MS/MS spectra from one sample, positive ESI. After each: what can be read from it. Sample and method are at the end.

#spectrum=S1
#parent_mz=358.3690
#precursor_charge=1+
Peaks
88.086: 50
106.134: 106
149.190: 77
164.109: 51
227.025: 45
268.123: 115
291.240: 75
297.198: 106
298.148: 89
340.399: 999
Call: Tentative composition C22H48NO2+. RT = 1080 s

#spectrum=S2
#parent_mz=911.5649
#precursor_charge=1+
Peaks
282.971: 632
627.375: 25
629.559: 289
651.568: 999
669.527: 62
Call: Tentative composition C47H85NaO13P+. RT = 1080 s

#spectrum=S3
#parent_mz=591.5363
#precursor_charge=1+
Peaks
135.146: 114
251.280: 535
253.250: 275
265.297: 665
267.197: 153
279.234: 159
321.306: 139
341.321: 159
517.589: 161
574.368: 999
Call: Tentative composition C38H71O4+. A better scan would help confirm this. Much of the strong signal is not assigned to this ion. RT = 1083 s

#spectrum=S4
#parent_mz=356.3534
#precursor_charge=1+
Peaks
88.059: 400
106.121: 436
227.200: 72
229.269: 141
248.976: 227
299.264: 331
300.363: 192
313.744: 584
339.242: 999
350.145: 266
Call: Composition C22H46NO2+; not identified further. Much of the strong signal is not assigned to this ion. RT = 1085 s

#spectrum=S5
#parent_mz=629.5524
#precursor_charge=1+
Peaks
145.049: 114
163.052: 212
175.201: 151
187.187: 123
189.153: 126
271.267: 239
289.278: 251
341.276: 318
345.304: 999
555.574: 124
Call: Tentative composition C41H73O4+. A better scan would help confirm this. Much of the strong signal is not assigned to this ion. RT = 1087 s

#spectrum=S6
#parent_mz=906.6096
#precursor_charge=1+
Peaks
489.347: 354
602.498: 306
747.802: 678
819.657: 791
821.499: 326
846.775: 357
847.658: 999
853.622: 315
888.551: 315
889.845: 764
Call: Tentative composition C47H89NO13P+. A better scan would help confirm this. Much of the strong signal is not assigned to this ion. RT = 1087 s

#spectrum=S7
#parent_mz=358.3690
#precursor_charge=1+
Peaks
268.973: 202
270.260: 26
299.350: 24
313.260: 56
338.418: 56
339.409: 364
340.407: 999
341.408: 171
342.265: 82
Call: Tentative composition C22H48NO2+. RT = 1090 s

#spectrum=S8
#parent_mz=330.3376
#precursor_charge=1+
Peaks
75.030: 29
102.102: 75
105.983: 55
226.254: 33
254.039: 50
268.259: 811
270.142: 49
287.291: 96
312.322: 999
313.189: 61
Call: Tentative composition C20H44NO2+. Much of the strong signal is not assigned to this ion. RT = 1091 s

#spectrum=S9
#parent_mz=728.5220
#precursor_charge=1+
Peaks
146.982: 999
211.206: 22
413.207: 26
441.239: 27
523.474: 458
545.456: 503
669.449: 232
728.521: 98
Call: Likely formula C38H76NO8P ([M+Na]+, ion C38H76NNaO8P+). Class: Glycerophospholipids. RT = 1098 s.
Peaks:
  728.521 C38H76NNaO8P+ precursor
  669.449 C35H67NaO8P+
  545.456 C33H62NaO4+
  523.474 C33H63O4+
  146.982 C2H5NaO4P+

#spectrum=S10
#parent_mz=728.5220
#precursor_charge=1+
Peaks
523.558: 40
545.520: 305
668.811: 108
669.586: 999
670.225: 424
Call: Tentative composition C38H76NNaO8P+. Much of the strong signal is not assigned to this ion. RT = 1099 s

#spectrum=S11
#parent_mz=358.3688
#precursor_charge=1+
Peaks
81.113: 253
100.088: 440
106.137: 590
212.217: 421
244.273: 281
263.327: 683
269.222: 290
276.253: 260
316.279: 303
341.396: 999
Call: Tentative composition C22H48NO2+. Much of the strong signal is not assigned to this ion. RT = 1100 s

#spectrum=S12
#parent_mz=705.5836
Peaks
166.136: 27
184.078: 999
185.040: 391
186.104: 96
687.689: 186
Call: Tentative composition C47H77O4+. A better scan would help confirm this. Much of the strong signal is not assigned to this ion. RT = 1105 s

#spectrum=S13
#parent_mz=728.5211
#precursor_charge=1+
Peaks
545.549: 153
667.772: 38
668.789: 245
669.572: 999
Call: Composition C38H76NNaO8P+; not identified further. A better scan would help confirm this. Much of the strong signal is not assigned to this ion. RT = 1109 s

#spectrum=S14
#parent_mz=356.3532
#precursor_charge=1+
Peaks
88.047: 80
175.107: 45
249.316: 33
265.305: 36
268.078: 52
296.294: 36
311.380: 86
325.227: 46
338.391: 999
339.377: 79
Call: Composition C22H46NO2+; not identified further. Much of the strong signal is not assigned to this ion. RT = 1113 s

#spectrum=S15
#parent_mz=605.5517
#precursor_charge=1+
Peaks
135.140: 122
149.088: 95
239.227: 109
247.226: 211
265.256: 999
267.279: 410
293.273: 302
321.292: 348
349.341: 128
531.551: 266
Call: Tentative composition C39H73O4+. Much of the strong signal is not assigned to this ion. RT = 1124 s

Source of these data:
Sample origin: Homo sapiens
Mass spectrometer: LTQ Orbitrap Velos
Preparation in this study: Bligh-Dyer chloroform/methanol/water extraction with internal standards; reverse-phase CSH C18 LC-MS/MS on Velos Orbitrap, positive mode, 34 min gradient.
Strain: HEK293T
Treatment: viral protein S plasmid
Time: 48 h
Material: cells
Study: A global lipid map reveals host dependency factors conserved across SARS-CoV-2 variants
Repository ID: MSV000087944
